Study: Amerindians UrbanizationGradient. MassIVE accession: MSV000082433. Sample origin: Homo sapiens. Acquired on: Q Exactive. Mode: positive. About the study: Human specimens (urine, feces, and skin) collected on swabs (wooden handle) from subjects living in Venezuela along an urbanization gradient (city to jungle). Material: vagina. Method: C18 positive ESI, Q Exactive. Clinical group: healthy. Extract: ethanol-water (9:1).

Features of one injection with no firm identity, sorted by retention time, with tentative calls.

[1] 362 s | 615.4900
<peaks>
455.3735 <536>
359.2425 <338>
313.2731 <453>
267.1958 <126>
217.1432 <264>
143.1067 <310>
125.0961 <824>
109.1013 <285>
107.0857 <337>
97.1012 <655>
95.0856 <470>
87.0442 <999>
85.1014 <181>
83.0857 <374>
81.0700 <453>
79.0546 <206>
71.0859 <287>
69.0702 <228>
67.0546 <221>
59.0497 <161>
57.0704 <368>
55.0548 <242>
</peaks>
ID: Small ions: 109.1013 C8H13+, 107.0857 C8H11+, 97.1012 C7H13+, 95.0856 C7H11+, 87.0442 C4H7O2+, 85.1014 C6H13+, 83.0857 C6H11+, 81.0700 C6H9+, 79.0546 C6H7+, 71.0859 C5H11+, 69.0702 C5H9+, 67.0546 C5H7+, 59.0497 C3H7O+, 57.0704 C4H9+, 55.0548 C4H7+. Candidate ion formulas, none certain: C34H67N2O7+, score 0.28. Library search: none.

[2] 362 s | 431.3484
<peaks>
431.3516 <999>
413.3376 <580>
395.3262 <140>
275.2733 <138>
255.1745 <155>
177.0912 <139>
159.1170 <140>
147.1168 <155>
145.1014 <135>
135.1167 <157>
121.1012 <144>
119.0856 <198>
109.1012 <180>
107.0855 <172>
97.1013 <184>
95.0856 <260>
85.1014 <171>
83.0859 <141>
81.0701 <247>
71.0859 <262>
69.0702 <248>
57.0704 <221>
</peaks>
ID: Composition C28H47O3+; not identified further. Class: Steroids and steroid derivatives. (p = 0.99).
Peak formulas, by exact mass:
  m/z 57.0704 C4H9+
  m/z 69.0702 C5H9+
  m/z 71.0859 C5H11+
  m/z 81.0701 C6H9+
  m/z 83.0859 C6H11+
  m/z 85.1014 C6H13+
  m/z 95.0856 C7H11+
  m/z 97.1013 C7H13+
  m/z 107.0855 C8H11+
  m/z 109.1012 C8H13+
  m/z 119.0856 C9H11+
  m/z 135.1167 C10H15+
  m/z 145.1014 C11H13+
  m/z 147.1168 C11H15+
  m/z 159.1170 C12H15+
  m/z 177.0912 C11H13O2+
  m/z 275.2733 C20H35+ (C8H12O3 lost)
  m/z 431.3516 precursor

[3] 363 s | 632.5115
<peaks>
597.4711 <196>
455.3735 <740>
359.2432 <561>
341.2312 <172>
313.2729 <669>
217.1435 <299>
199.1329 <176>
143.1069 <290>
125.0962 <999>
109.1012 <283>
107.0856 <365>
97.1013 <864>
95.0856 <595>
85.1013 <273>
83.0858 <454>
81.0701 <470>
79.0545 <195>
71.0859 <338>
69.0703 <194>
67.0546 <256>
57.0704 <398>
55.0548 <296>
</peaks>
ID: Ion formula probably C35H70NO8+.
Peak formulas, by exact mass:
  m/z 55.0548 C4H7+
  m/z 57.0704 C4H9+
  m/z 67.0546 C5H7+
  m/z 69.0703 C5H9+
  m/z 71.0859 C5H11+
  m/z 79.0545 C6H7+
  m/z 81.0701 C6H9+
  m/z 83.0858 C6H11+
  m/z 85.1013 C6H13+
  m/z 95.0856 C7H11+
  m/z 97.1013 C7H13+
  m/z 107.0856 C8H11+
  m/z 109.1012 C8H13+
  m/z 143.1069 C8H15O2+
  m/z 199.1329 C11H19O3+
  m/z 217.1435 C11H21O4+
  m/z 313.2729 C19H37O3+
  m/z 341.2312 C19H33O5+
  m/z 359.2432 C19H35O6+
  m/z 455.3735 C27H51O5+ (C8H19NO3 lost)
  m/z 597.4711 C35H65O7+ (H2O + NH3 lost)

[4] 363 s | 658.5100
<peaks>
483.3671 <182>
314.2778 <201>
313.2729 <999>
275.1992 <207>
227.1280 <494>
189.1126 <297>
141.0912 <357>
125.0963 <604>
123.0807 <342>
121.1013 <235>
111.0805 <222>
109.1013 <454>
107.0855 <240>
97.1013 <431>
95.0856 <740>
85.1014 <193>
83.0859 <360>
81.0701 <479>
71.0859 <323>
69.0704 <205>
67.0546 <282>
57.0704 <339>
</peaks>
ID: Ion formula probably C33H72NO11+. The call may need more than this one scan. (p = 0.74).
Chance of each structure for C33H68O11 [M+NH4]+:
  C13-Alcohol-10-ethoxylate, CCCCCCCCCCCCCOCCOCCOCCOCCOCCOCCOCCOCCOCCOCCO: 0.28
  CC(C)CCCCCCCCCCOCCOCCOCCOCCOCCOCCOCCOCCOCCOCCO: 0.04
  something else: 0.68
Peak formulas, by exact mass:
  m/z 57.0704 C4H9+
  m/z 67.0546 C5H7+
  m/z 69.0704 C5H9+
  m/z 71.0859 C5H11+
  m/z 81.0701 C6H9+
  m/z 83.0859 C6H11+
  m/z 85.1014 C6H13+
  m/z 95.0856 C7H11+
  m/z 97.1013 C7H13+
  m/z 107.0855 C8H11+
  m/z 109.1013 C8H13+
  m/z 111.0805 C7H11O+
  m/z 141.0912 C8H13O2+
  m/z 189.1126 C9H17O4+
  m/z 227.1280 C12H19O4+
  m/z 275.1992 C18H27O2+
  m/z 313.2729 C19H37O3+

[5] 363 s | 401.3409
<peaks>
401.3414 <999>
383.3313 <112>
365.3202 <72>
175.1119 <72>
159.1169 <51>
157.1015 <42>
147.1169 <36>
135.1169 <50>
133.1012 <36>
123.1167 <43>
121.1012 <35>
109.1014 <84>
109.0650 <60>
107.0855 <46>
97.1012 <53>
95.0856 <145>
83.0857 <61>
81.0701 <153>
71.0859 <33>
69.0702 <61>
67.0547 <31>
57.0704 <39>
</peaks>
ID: [M+H]+ of C27H44O2; probably 7-Oxocholesterol, CC(C)CCCC(C)C1CCC2C3C(=O)C=C4CC(O)CCC4(C)C3CCC12C or a near isomer. Class: Steroids and steroid derivatives. (p = 0.76).
Chance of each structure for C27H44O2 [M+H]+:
  7-Oxocholesterol, CC(C)CCCC(C)C1CCC2C3C(=O)C=C4CC(O)CCC4(C)C3CCC12C: 0.45
  CC(C)CCCC(C)C1CCC2C3C(=O)C4OC45CCCCC5(C)C3CCC12C: 0.06
  7-Dehydrocholesterol 5,6-oxide, CC(C)CCCC(C)C1CCC2C3=CC4OC45CC(O)CCC5(C)C3CCC21C: 0.04
  something else: 0.45
Peak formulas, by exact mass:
  m/z 57.0704 C4H9+
  m/z 67.0547 C5H7+
  m/z 69.0702 C5H9+
  m/z 71.0859 C5H11+
  m/z 81.0701 C6H9+
  m/z 83.0857 C6H11+
  m/z 95.0856 C7H11+
  m/z 97.1012 C7H13+
  m/z 107.0855 C8H11+
  m/z 109.0650 C7H9O+
  m/z 109.1014 C8H13+
  m/z 123.1167 C9H15+
  m/z 135.1169 C10H15+
  m/z 147.1169 C11H15+
  m/z 157.1015 C12H13+
  m/z 159.1169 C12H15+
  m/z 175.1119 C12H15O+
  m/z 365.3202 C27H41+ (2 H2O lost)
  m/z 383.3313 C27H43O+ (H2O lost)
  m/z 401.3414 precursor

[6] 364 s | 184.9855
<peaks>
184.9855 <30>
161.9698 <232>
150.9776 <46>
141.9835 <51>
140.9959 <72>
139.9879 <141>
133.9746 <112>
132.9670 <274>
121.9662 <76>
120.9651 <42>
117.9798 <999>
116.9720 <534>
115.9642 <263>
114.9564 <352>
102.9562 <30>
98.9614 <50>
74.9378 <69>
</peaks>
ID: Reads as inorganic or metal-containing ion. (p = 0.80)

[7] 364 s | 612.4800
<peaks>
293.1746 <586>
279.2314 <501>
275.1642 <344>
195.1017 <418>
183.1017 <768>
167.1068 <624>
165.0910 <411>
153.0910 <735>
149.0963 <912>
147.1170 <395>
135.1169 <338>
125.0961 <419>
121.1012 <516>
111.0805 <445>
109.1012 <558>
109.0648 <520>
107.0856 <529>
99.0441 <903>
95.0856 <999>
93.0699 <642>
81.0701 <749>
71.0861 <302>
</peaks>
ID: Ion formula probably C35H66NO7+. (p = 0.56).
Peak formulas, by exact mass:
  m/z 71.0861 C5H11+
  m/z 81.0701 C6H9+
  m/z 93.0699 C7H9+
  m/z 95.0856 C7H11+
  m/z 99.0441 C5H7O2+
  m/z 107.0856 C8H11+
  m/z 109.0648 C7H9O+
  m/z 109.1012 C8H13+
  m/z 111.0805 C7H11O+
  m/z 135.1169 C10H15+
  m/z 147.1170 C11H15+
  m/z 149.0963 C10H13O+
  m/z 153.0910 C9H13O2+
  m/z 165.0910 C10H13O2+
  m/z 167.1068 C10H15O2+
  m/z 183.1017 C10H15O3+
  m/z 195.1017 C11H15O3+
  m/z 275.1642 C17H23O3+
  m/z 279.2314 C18H31O2+
  m/z 293.1746 C17H25O4+

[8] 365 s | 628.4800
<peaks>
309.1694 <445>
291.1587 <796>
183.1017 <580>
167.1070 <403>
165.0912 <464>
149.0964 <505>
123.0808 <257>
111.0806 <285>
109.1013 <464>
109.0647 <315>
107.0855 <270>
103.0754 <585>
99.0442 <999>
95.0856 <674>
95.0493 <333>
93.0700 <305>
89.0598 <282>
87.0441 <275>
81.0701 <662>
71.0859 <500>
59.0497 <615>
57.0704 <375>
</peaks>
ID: Ion formula probably C35H66NO8+. (p = 0.64).
Peak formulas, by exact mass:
  m/z 57.0704 C4H9+
  m/z 59.0497 C3H7O+
  m/z 71.0859 C5H11+
  m/z 81.0701 C6H9+
  m/z 87.0441 C4H7O2+
  m/z 93.0700 C7H9+
  m/z 95.0493 C6H7O+
  m/z 95.0856 C7H11+
  m/z 99.0442 C5H7O2+
  m/z 103.0754 C5H11O2+
  m/z 107.0855 C8H11+
  m/z 109.0647 C7H9O+
  m/z 109.1013 C8H13+
  m/z 111.0806 C7H11O+
  m/z 149.0964 C10H13O+
  m/z 165.0912 C10H13O2+
  m/z 167.1070 C10H15O2+
  m/z 183.1017 C10H15O3+
  m/z 291.1587 C17H23O4+
  m/z 309.1694 C17H25O5+

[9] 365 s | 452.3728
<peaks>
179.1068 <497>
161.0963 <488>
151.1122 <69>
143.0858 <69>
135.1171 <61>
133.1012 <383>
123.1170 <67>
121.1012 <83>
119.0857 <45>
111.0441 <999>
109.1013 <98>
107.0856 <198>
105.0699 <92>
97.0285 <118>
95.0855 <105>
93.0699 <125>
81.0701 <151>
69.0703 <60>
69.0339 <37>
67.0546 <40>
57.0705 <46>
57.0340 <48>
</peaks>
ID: Ion formula probably C27H50NO4+. (p = 0.59).
Peak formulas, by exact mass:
  m/z 57.0340 C3H5O+
  m/z 57.0705 C4H9+
  m/z 67.0546 C5H7+
  m/z 69.0703 C5H9+
  m/z 81.0701 C6H9+
  m/z 93.0699 C7H9+
  m/z 95.0855 C7H11+
  m/z 97.0285 C5H5O2+
  m/z 105.0699 C8H9+
  m/z 107.0856 C8H11+
  m/z 109.1013 C8H13+
  m/z 111.0441 C6H7O2+
  m/z 119.0857 C9H11+
  m/z 123.1170 C9H15+
  m/z 135.1171 C10H15+
  m/z 143.0858 C11H11+
  m/z 151.1122 C10H15O+
  m/z 161.0963 C11H13O+
  m/z 179.1068 C11H15O2+

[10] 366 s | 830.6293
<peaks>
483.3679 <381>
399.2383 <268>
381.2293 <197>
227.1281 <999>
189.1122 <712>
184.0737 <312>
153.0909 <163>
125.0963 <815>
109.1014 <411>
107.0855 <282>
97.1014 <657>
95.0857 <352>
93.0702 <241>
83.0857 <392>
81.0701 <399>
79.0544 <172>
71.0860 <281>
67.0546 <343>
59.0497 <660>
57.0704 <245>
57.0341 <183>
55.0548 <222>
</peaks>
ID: Small ions: 109.1014 C8H13+, 107.0855 C8H11+, 97.1014 C7H13+, 95.0857 C7H11+, 93.0702 C7H9+, 83.0857 C6H11+, 81.0701 C6H9+, 79.0544 C6H7+, 71.0860 C5H11+, 67.0546 C5H7+, 59.0497 C3H7O+, 57.0704 C4H9+, 57.0341 C3H5O+, 55.0548 C4H7+. No formula scored well. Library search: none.

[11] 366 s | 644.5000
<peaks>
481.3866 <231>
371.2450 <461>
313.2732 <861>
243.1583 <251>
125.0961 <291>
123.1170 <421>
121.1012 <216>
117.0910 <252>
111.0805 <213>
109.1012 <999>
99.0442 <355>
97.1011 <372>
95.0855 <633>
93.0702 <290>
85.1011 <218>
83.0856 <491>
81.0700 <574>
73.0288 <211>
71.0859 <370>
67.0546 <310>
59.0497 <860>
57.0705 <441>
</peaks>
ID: Candidate ion formulas, none certain: C36H71NO6P+, score 0.56. The first would be C36H70NO6P as [M+H]+. Assuming C36H71NO6P+: peaks explained: 313.2732 C19H37O3+, 123.1170 C9H15+, 117.0910 C6H13O2+, 111.0805 C7H11O+, 109.1012 C8H13+, 99.0442 C5H7O2+, 97.1011 C7H13+, 95.0855 C7H11+, 93.0702 C7H9+, 85.1011 C6H13+, 83.0856 C6H11+, 81.0700 C6H9+, 73.0288 C3H5O2+, 71.0859 C5H11+, 67.0546 C5H7+, 59.0497 C3H7O+, 57.0705 C4H9+. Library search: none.

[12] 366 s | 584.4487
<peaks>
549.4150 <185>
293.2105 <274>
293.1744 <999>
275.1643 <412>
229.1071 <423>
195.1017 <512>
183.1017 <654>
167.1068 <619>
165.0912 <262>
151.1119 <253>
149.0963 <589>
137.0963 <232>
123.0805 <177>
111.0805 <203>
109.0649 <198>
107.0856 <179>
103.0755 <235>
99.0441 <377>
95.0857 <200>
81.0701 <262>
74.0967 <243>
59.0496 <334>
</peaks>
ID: Ion formula probably C33H62NO7+. (p = 0.58).
Peak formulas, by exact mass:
  m/z 59.0496 C3H7O+
  m/z 74.0967 C4H12N+
  m/z 81.0701 C6H9+
  m/z 95.0857 C7H11+
  m/z 99.0441 C5H7O2+
  m/z 103.0755 C5H11O2+
  m/z 107.0856 C8H11+
  m/z 109.0649 C7H9O+
  m/z 111.0805 C7H11O+
  m/z 137.0963 C9H13O+
  m/z 149.0963 C10H13O+
  m/z 151.1119 C10H15O+
  m/z 165.0912 C10H13O2+
  m/z 167.1068 C10H15O2+
  m/z 183.1017 C10H15O3+
  m/z 195.1017 C11H15O3+
  m/z 229.1071 C11H17O5+
  m/z 275.1643 C17H23O3+
  m/z 293.1744 C17H25O4+
  m/z 293.2105 C18H29O3+
  m/z 549.4150 C33H57O6+ (H2O + NH3 lost)

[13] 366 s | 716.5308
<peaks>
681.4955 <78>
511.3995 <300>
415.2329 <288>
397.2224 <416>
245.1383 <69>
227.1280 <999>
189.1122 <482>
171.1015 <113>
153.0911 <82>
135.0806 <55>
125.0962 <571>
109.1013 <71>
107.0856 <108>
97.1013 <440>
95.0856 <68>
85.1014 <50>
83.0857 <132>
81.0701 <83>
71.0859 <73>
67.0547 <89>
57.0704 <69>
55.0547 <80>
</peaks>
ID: Ion formula probably C39H74NO10+.
Peak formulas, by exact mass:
  m/z 55.0547 C4H7+
  m/z 57.0704 C4H9+
  m/z 67.0547 C5H7+
  m/z 71.0859 C5H11+
  m/z 81.0701 C6H9+
  m/z 83.0857 C6H11+
  m/z 85.1014 C6H13+
  m/z 95.0856 C7H11+
  m/z 97.1013 C7H13+
  m/z 107.0856 C8H11+
  m/z 109.1013 C8H13+
  m/z 135.0806 C9H11O+
  m/z 153.0911 C9H13O2+
  m/z 171.1015 C9H15O3+
  m/z 189.1122 C9H17O4+
  m/z 227.1280 C12H19O4+
  m/z 245.1383 C12H21O5+
  m/z 415.2329 C21H35O8+
  m/z 511.3995 C30H55O6+
  m/z 681.4955 C39H69O9+ (H2O + NH3 lost)

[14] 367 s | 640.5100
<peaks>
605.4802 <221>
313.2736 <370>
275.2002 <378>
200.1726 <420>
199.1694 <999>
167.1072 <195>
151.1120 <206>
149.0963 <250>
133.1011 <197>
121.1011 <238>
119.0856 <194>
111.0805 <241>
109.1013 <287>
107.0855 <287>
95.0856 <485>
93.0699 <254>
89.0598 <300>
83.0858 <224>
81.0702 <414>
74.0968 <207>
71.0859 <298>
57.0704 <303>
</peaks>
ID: Small ions: 119.0856 C9H11+, 109.1013 C8H13+, 107.0855 C8H11+, 95.0856 C7H11+, 93.0699 C7H9+, 89.0598 C4H9O2+, 83.0858 C6H11+, 81.0702 C6H9+, 74.0968 C4H12N+, 71.0859 C5H11+, 57.0704 C4H9+. No formula scored well. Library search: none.

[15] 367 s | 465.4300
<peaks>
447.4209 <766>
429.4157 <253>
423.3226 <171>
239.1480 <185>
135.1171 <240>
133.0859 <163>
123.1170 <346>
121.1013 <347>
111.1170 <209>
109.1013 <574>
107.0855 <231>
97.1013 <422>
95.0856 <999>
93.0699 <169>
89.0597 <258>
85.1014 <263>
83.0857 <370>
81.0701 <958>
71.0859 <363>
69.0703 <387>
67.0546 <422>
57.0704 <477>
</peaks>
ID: Composition C30H57O3+; not identified further. Class: Fatty Acyls. This scan alone may not settle the call. (p = 0.95).
Peak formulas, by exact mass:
  m/z 57.0704 C4H9+
  m/z 67.0546 C5H7+
  m/z 69.0703 C5H9+
  m/z 71.0859 C5H11+
  m/z 81.0701 C6H9+
  m/z 83.0857 C6H11+
  m/z 85.1014 C6H13+
  m/z 93.0699 C7H9+
  m/z 95.0856 C7H11+
  m/z 97.1013 C7H13+
  m/z 107.0855 C8H11+
  m/z 109.1013 C8H13+
  m/z 111.1170 C8H15+
  m/z 123.1170 C9H15+
  m/z 135.1171 C10H15+
  m/z 447.4209 C30H55O2+ (H2O lost)

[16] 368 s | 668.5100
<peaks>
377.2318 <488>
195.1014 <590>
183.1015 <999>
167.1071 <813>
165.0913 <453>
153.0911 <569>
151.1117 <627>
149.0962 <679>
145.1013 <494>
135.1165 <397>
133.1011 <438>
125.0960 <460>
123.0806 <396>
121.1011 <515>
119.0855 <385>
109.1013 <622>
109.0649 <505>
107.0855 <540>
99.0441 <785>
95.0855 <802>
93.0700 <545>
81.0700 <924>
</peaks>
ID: C38H70NO8+; most likely C38H66O8 as [M+NH4]+. No structure assigned. (p = 0.75).
Peak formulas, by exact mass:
  m/z 81.0700 C6H9+
  m/z 93.0700 C7H9+
  m/z 95.0855 C7H11+
  m/z 99.0441 C5H7O2+
  m/z 107.0855 C8H11+
  m/z 109.0649 C7H9O+
  m/z 109.1013 C8H13+
  m/z 119.0855 C9H11+
  m/z 135.1165 C10H15+
  m/z 145.1013 C11H13+
  m/z 149.0962 C10H13O+
  m/z 151.1117 C10H15O+
  m/z 153.0911 C9H13O2+
  m/z 165.0913 C10H13O2+
  m/z 167.1071 C10H15O2+
  m/z 183.1015 C10H15O3+
  m/z 195.1014 C11H15O3+

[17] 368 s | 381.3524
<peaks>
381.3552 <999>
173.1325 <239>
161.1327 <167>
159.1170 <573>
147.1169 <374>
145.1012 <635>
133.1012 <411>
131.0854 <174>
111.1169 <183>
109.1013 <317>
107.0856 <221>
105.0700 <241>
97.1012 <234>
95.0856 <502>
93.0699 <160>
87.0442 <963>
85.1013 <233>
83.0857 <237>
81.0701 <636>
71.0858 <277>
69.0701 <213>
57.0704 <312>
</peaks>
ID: Small ions: 173.1325 C13H17+, 161.1327 C12H17+, 159.1170 C12H15+, 147.1169 C11H15+, 145.1012 C11H13+, 131.0854 C10H11+, 111.1169 C8H15+, 109.1013 C8H13+, 107.0856 C8H11+, 105.0700 C8H9+, 97.1012 C7H13+, 95.0856 C7H11+, 93.0699 C7H9+, 87.0442 C4H7O2+, 85.1013 C6H13+, 83.0857 C6H11+, 81.0701 C6H9+, 71.0858 C5H11+, 69.0701 C5H9+, 57.0704 C4H9+. No formula scored well. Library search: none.

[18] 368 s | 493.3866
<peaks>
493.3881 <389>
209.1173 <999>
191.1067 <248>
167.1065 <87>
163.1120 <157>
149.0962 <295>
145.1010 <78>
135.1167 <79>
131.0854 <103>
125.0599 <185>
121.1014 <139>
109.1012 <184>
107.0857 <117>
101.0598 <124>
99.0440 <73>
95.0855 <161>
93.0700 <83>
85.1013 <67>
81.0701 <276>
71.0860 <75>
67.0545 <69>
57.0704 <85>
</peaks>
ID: Ion formula probably C30H53O5+. Another ion of the same compound would help confirm this. (p = 0.54).
Peak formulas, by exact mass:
  m/z 57.0704 C4H9+
  m/z 67.0545 C5H7+
  m/z 71.0860 C5H11+
  m/z 81.0701 C6H9+
  m/z 85.1013 C6H13+
  m/z 93.0700 C7H9+
  m/z 95.0855 C7H11+
  m/z 99.0440 C5H7O2+
  m/z 101.0598 C5H9O2+
  m/z 107.0857 C8H11+
  m/z 109.1012 C8H13+
  m/z 125.0599 C7H9O2+
  m/z 131.0854 C10H11+
  m/z 135.1167 C10H15+
  m/z 145.1010 C11H13+
  m/z 149.0962 C10H13O+
  m/z 163.1120 C11H15O+
  m/z 167.1065 C10H15O2+
  m/z 191.1067 C12H15O2+
  m/z 209.1173 C12H17O3+
  m/z 493.3881 precursor

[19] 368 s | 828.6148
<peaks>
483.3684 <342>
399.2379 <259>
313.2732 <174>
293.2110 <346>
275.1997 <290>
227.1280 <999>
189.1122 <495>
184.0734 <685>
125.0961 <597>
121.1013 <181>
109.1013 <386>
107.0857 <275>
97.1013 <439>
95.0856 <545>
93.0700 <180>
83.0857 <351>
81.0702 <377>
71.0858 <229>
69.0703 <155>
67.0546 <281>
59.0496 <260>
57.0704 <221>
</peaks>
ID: Small ions: 109.1013 C8H13+, 107.0857 C8H11+, 97.1013 C7H13+, 95.0856 C7H11+, 93.0700 C7H9+, 83.0857 C6H11+, 81.0702 C6H9+, 71.0858 C5H11+, 69.0703 C5H9+, 67.0546 C5H7+, 59.0496 C3H7O+, 57.0704 C4H9+. No formula scored well. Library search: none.

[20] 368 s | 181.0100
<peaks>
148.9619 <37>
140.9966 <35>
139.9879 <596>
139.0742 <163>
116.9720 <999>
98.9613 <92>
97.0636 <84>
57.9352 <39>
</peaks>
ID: Reads as inorganic or metal-containing ion. This scan alone may not settle the call. (p = 0.76)

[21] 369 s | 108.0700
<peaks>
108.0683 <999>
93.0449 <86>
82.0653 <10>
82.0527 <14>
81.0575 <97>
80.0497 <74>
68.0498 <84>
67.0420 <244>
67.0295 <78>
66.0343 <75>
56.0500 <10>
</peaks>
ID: Small ions: 93.0449 C5H5N2+, 80.0497 C5H6N+, 68.0498 C4H6N+, 67.0295 C3H3N2+, 66.0343 C4H4N+. No formula scored well. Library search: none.

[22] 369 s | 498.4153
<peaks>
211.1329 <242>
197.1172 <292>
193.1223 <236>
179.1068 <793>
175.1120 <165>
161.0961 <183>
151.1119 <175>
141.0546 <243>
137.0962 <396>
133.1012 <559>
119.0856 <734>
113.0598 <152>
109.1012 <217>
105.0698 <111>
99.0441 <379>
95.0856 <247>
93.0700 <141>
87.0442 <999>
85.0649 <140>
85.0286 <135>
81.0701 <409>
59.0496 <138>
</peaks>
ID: Candidate ion formulas, none certain: C29H56NO5+, score 0.76. Assuming C29H56NO5+: peaks explained: 211.1329 C12H19O3+, 197.1172 C11H17O3+, 193.1223 C12H17O2+, 179.1068 C11H15O2+, 175.1120 C12H15O+, 161.0961 C11H13O+, 151.1119 C10H15O+, 141.0546 C7H9O3+, 137.0962 C9H13O+, 119.0856 C9H11+, 113.0598 C6H9O2+, 109.1012 C8H13+, 105.0698 C8H9+, 99.0441 C5H7O2+, 95.0856 C7H11+, 93.0700 C7H9+, 87.0442 C4H7O2+, 85.0649 C5H9O+, 85.0286 C4H5O2+, 81.0701 C6H9+, 59.0496 C3H7O+. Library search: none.
